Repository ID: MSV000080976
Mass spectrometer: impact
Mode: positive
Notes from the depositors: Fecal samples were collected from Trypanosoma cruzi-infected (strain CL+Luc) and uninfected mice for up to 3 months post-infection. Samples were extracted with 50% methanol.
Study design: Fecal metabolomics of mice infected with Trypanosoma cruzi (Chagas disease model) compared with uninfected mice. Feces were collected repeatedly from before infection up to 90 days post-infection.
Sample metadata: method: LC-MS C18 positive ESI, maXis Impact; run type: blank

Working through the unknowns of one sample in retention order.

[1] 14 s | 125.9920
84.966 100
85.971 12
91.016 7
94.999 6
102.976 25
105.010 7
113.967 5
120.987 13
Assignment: Likely inorganic or metal-containing ion.

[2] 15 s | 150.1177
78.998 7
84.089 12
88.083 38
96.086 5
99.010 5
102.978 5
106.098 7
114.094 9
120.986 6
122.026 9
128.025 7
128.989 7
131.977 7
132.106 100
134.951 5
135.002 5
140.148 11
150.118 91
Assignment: Neutral losses: H2O to 132.106. Formula: undetermined. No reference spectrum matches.

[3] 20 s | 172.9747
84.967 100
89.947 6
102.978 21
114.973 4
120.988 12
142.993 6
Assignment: Likely inorganic or metal-containing ion.

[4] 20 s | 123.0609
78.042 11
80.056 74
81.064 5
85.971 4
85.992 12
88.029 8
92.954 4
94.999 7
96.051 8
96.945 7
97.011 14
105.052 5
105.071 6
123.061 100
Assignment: Neutral losses: HNCO to 80.056. Formula: undetermined. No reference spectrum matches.

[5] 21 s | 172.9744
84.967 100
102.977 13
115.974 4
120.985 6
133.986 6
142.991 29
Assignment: Likely inorganic or metal-containing ion.

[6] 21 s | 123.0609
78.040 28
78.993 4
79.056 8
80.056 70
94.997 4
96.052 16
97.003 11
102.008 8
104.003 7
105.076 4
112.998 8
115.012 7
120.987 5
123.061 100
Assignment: Neutral losses: CH3NO to 78.040. Formula: undetermined. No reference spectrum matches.

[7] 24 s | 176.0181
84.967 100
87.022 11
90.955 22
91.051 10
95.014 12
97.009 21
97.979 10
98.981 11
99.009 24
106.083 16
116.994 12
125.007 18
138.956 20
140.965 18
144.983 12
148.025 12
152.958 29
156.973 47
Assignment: Formula: undetermined. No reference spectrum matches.

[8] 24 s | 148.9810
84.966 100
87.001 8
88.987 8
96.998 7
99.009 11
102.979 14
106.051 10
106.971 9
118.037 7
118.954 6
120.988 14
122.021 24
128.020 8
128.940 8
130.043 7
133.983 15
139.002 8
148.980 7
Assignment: Neutral losses: CH2O2 + H2O to 84.966. Formula: undetermined. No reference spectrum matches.

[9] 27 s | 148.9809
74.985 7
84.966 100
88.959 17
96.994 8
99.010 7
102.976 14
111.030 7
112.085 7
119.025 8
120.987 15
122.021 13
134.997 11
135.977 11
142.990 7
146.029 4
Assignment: Neutral losses: CO to 120.987, CH2O2 to 102.976, C2H4O2 to 88.959, CH2O2 + H2O to 84.966. Formula: undetermined. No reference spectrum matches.

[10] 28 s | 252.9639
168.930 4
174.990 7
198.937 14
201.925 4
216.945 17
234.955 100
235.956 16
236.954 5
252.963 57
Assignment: Likely inorganic or metal-containing ion.

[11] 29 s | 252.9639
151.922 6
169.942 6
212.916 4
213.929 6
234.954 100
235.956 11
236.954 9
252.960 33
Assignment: Likely inorganic or metal-containing ion.

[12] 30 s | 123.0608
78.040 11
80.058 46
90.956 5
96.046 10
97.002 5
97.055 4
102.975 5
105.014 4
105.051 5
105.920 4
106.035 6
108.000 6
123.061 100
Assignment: Neutral losses: NH3 to 106.035, H2O to 105.051, CH3NO to 78.040. Formula: undetermined. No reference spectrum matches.

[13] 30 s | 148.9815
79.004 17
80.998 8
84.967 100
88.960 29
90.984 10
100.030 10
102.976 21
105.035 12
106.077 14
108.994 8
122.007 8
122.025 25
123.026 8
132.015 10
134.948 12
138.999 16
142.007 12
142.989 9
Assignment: Neutral losses: CH2O2 to 102.976, C2H4O2 to 88.960. Formula: undetermined. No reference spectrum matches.

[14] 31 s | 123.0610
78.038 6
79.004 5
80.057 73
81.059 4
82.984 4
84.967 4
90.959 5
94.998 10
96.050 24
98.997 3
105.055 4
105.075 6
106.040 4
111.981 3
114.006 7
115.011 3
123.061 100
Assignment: Neutral losses: HCN to 96.050. Formula: undetermined. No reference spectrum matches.

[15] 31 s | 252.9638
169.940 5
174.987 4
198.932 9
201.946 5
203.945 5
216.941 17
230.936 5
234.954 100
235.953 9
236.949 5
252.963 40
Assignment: Likely inorganic or metal-containing ion.
